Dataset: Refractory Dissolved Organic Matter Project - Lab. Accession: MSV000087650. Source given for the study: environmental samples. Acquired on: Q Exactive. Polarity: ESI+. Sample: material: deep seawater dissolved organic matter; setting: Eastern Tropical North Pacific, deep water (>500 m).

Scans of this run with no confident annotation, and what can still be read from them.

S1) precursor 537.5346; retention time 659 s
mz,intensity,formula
281.294,23,C18H37N2+
282.278,100,C18H36NO+
299.305,31,C18H39N2O+
Best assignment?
Likely N-[2-(hexadecanoylamino)ethyl]hexadecanamide, CCCCCCCCCCCCCCCC(=O)NCCNC(=O)CCCCCCCCCCCCCCC or a close isomer (C34H68N2O2, [M+H]+). Likely class: Fatty Acyls. Confidence 0.73.
Chance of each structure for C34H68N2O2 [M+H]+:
  N-[2-(hexadecanoylamino)ethyl]hexadecanamide, CCCCCCCCCCCCCCCC(=O)NCCNC(=O)CCCCCCCCCCCCCCC, p=73%
  2-hexyl-N-[2-(2-hexyldecanoylamino)ethyl]decanamide, CCCCCCCCC(CCCCCC)C(=O)NCCNC(=O)C(CCCCCC)CCCCCCCC, p=4%
  other, p=23%

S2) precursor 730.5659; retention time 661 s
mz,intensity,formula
57.069,9,C4H9+
71.085,19,C5H11+
73.064,7,C4H9O+
85.101,19,C6H13+
87.044,12,C4H7O2+
89.059,100,C4H9O2+
97.100,6,C7H13+
107.070,12,C4H11O3+
117.091,10,C6H13O2+
130.085,11,
133.085,91,C6H13O3+
177.112,22,C8H17O4+
What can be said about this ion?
Tentatively CCCCCCCCCCCCCCCOCCOCCOCCOCCOCCOCCOCCOCCOCCOCCOCCO or a related isomer (C37H76O12, [M+NH4]+). Confidence 0.52.
Chance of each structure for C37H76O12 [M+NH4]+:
  CCCCCCCCCCCCCCCOCCOCCOCCOCCOCCOCCOCCOCCOCCOCCOCCO, p=52%
  other, p=48%

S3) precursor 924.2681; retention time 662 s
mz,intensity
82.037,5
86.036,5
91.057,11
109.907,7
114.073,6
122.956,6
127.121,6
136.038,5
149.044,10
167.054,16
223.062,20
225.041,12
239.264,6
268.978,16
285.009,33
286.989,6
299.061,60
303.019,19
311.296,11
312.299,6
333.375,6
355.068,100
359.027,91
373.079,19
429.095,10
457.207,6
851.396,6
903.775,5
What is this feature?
Reads as siloxane background ion. Confidence 0.95.

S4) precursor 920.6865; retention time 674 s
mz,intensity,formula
71.085,5,C5H11+
85.101,17,C6H13+
87.044,17,C4H7O2+
89.059,100,C4H9O2+
97.100,6,C7H13+
111.116,6,C8H15+
117.091,16,C6H13O2+
130.085,8,
131.069,6,C6H11O3+
133.085,87,C6H13O3+
177.111,25,C8H17O4+
283.262,28,C18H35O2+
309.277,5,C20H37O2+
311.293,60,C20H39O2+
Which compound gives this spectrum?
Tentatively CCCCCCCCCCCCCCCCOCCOCCOCCOCCOCCOCCOCCOCCOCCOCCOCCOCCOCCOCCOCCO or a related isomer (C46H94O16, [M+NH4]+). Likely class: Organooxygen compounds. Confidence 0.51.
Chance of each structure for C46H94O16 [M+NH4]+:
  CCCCCCCCCCCCCCCCOCCOCCOCCOCCOCCOCCOCCOCCOCCOCCOCCOCCOCCOCCOCCO, p=37%
  other, p=63%

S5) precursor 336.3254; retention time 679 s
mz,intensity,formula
69.069,8,C5H9+
81.069,17,C6H9+
83.085,16,C6H11+
95.085,24,C7H11+
97.101,17,C7H13+
100.075,7,C5H10NO+
109.101,24,C8H13+
111.116,9,C8H15+
114.091,10,C6H12NO+
121.101,13,C9H13+
123.116,17,C9H15+
128.106,11,C7H14NO+
133.101,9,C10H13+
135.116,13,C10H15+
137.132,10,C10H17+
142.122,9,C8H16NO+
147.116,10,C11H15+
149.132,10,C11H17+
151.148,8,C11H19+
156.138,7,C9H18NO+
161.132,9,C12H17+
163.148,8,C12H19+
175.148,9,C13H19+
205.195,8,C15H25+
235.241,7,C17H31+
301.288,67,C22H37+
319.299,100,C22H39O+
336.325,71,C22H42NO+ (precursor)
Annotation?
Ion formula C22H42NO+; adduct and structure open. Confidence 0.99.

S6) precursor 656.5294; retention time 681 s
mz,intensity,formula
57.069,7,C4H9+
71.085,19,C5H11+
73.064,7,C4H9O+
85.101,19,C6H13+
87.043,8,C4H7O2+
89.059,100,
97.101,8,C7H13+
107.070,7,C4H11O3+
111.116,6,C8H15+
117.090,9,C6H13O2+
130.086,9,
133.085,83,
177.111,22,
Which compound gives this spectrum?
Tentatively CCCCCCCCCCCCCCCCOCCOCCOCCOCCOCCOCCOCCOCCOCCO or a related isomer (C34H70O10, [M+NH4]+). Likely class: Organooxygen compounds. Confidence 0.70.
Chance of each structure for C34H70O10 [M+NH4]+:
  CCCCCCCCCCCCCCCCOCCOCCOCCOCCOCCOCCOCCOCCOCCO, p=70%
  other, p=30%

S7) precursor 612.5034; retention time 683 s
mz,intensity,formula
53.020,5,
71.085,20,C5H11+
73.064,10,C4H9O+
80.900,7,
85.100,22,C6H13+
87.043,19,C4H7O2+
89.059,100,
91.862,5,
107.070,12,C4H11O3+
112.004,6,
112.035,6,
127.123,6,
130.085,11,
133.085,90,
135.041,7,
149.129,6,
151.036,6,
176.835,6,
177.111,20,
244.809,7,
288.967,6,
350.327,6,
353.817,6,
408.165,6,
469.850,6,
544.162,6,
594.491,7,C32H68NO8+
Which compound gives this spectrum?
Tentatively CCCCCCCCCCCCCCCCOCCOCCOCCOCCOCCOCCOCCOCCO or a related isomer (C32H66O9, [M+NH4]+). Confidence 0.66.
Chance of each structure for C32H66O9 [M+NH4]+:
  CCCCCCCCCCCCCCCCOCCOCCOCCOCCOCCOCCOCCOCCO, p=66%
  other, p=34%

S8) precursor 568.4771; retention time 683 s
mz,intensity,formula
57.070,8,C4H9+
71.085,19,C5H11+
73.064,5,C4H9O+
83.085,5,C6H11+
85.101,21,C6H13+
87.043,11,C4H7O2+
89.059,100,
97.100,6,C7H13+
107.069,7,C4H11O3+
111.116,4,C8H15+
117.091,6,C6H13O2+
130.086,9,
133.085,88,
177.111,22,
Annotation?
Tentatively CCCCCCCCCCCCCCCCOCCOCCOCCOCCOCCOCCOCCO or a related isomer (C30H62O8, [M+NH4]+). Confidence 0.68.
Chance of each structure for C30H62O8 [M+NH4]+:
  CCCCCCCCCCCCCCCCOCCOCCOCCOCCOCCOCCOCCO, p=68%
  other, p=32%

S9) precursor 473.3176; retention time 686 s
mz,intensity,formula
305.129,13,C17H22O3P+
361.192,100,C21H30O3P+
362.195,5,
417.254,20,C25H38O3P+
Annotation?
Ion formula probably C29H46O3P+. Likely class: Benzene and substituted derivatives. Confidence 0.72.
Chance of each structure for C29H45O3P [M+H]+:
  CC(C)(C)c1ccc(OP(C)(=O)Oc2ccc(C(C)(C)C)cc2C(C)(C)C)c(C(C)(C)C)c1, p=30%
  bis(2,4-ditert-butylphenyl) methyl phosphite, COP(Oc1ccc(C(C)(C)C)cc1C(C)(C)C)Oc1ccc(C(C)(C)C)cc1C(C)(C)C, p=11%
  Cc1cc(C(C)(C)C)c(OP(O)Oc2ccc(C(C)(C)C)cc2C(C)(C)C)c(C(C)(C)C)c1, p=4%
  Cc1cc(C(C)(C)C)cc(C(C)(C)C)c1OP(O)Oc1ccc(C(C)(C)C)cc1C(C)(C)C, p=3%
  other, p=52%

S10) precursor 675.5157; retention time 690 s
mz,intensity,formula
321.239,17,C18H34NaO3+
322.242,4,
377.265,14,C21H38NaO4+
378.269,3,
561.410,3,C32H58NaO6+
562.413,1,
675.515,100,C39H72NaO7+ (precursor)
What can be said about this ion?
Ion formula probably C39H72NaO7+. Confidence 0.50.

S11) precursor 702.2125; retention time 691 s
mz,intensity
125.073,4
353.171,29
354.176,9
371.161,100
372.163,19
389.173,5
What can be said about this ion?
Reads as siloxane background ion. This scan alone may not settle the call. Confidence 0.93.

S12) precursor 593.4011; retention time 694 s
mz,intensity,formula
59.024,1,
73.100,1,
92.909,1,
150.906,1,
182.916,1,
197.095,1,C14H13O+
225.109,2,C10H18NaO4+
281.170,3,C14H26NaO4+
309.323,2,
310.310,11,
313.233,2,C16H34NaO4+
327.336,3,
335.217,3,C18H32NaO4+
481.275,13,C24H42NaO8+
566.922,1,
589.505,1,
593.398,100,C32H58NaO8+ (precursor)
What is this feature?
Ion formula probably C32H58NaO8+. Confidence 0.68.
Chance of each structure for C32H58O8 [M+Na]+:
  CCCCC(CC)COC(=O)CCCCC(=O)OCCCCOC(=O)CCCCC(=O)OCC(CC)CCCC (in silico), p=7%
  bis(1-octoxy-1-oxopropan-2-yl) decanedioate, CCCCCCCCOC(=O)C(C)OC(=O)CCCCCCCCC(=O)OC(C)C(=O)OCCCCCCCC, p=5%
  other, p=88%

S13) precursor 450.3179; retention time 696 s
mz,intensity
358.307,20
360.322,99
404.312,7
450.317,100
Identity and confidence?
Candidate ion formulas, none certain: C24H45NNaO5+, score 0.14.

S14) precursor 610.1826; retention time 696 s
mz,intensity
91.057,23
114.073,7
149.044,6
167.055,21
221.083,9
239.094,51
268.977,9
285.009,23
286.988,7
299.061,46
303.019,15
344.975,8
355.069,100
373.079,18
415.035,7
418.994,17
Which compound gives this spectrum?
Reads as siloxane background ion. Confidence 0.95.

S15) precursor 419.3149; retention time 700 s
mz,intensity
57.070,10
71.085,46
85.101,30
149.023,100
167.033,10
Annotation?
Candidate ion formulas, none certain: C26H43O4+, score 0.85. Top candidate: [M+H]+ of C26H42O4. Under C26H43O4+: main product ions: 167.033 C8H7O4+, 149.023 C8H5O3+, 85.101 C6H13+, 71.085 C5H11+, 57.070 C4H9+.

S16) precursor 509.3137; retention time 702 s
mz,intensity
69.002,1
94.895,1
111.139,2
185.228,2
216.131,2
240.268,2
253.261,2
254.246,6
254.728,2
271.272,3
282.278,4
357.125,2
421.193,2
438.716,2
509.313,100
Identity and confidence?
Ion formula probably C30H47NaO3P+. This ion alone may not settle the call.

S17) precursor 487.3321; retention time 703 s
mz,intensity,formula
80.947,4,
189.152,6,
192.187,5,
315.154,5,
319.144,11,C18H24O3P+
371.160,46,
375.207,100,C22H32O3P+
431.269,22,C26H40O3P+
What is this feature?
Likely formula C30H47O3P ([M+H]+, ion C30H48O3P+). Likely class: Benzene and substituted derivatives. Confidence 0.79.
Chance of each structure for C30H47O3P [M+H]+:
  bis(2,4-ditert-butylphenyl) ethyl phosphite, CCOP(Oc1ccc(C(C)(C)C)cc1C(C)(C)C)Oc1ccc(C(C)(C)C)cc1C(C)(C)C, p=29%
  other, p=71%

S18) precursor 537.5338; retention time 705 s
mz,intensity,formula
281.294,25,C18H37N2+
282.278,100,C18H36NO+
299.304,30,C18H39N2O+
What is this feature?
Likely N-[2-(hexadecanoylamino)ethyl]hexadecanamide, CCCCCCCCCCCCCCCC(=O)NCCNC(=O)CCCCCCCCCCCCCCC or a close isomer (C34H68N2O2, [M+H]+). Likely class: Fatty Acyls. Confidence 0.73.
Chance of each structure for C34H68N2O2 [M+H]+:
  N-[2-(hexadecanoylamino)ethyl]hexadecanamide, CCCCCCCCCCCCCCCC(=O)NCCNC(=O)CCCCCCCCCCCCCCC, p=73%
  2-hexyl-N-[2-(2-hexyldecanoylamino)ethyl]decanamide, CCCCCCCCC(CCCCCC)C(=O)NCCNC(=O)C(CCCCCC)CCCCCCCC, p=4%
  other, p=23%

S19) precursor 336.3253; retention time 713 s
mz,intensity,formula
69.069,9,C5H9+
81.069,20,C6H9+
83.085,15,C6H11+
95.085,28,C7H11+
97.101,20,C7H13+
100.075,8,C5H10NO+
109.101,26,C8H13+
111.116,12,C8H15+
114.091,11,C6H12NO+
121.101,13,C9H13+
123.116,17,C9H15+
128.106,10,C7H14NO+
133.101,10,C10H13+
135.116,14,C10H15+
137.132,10,C10H17+
142.122,9,C8H16NO+
147.116,9,C11H15+
149.132,10,C11H17+
151.148,7,C11H19+
156.138,7,C9H18NO+
161.132,11,C12H17+
163.148,7,C12H19+
170.153,7,C10H20NO+
175.148,9,C13H19+
240.231,7,C15H30NO+
301.288,61,C22H37+
319.298,100,C22H39O+
336.325,64,C22H42NO+ (precursor)
Annotation?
A weak lead: FA 22:2 amide, C22H41NO, [M+H]+. Confidence 0.63.
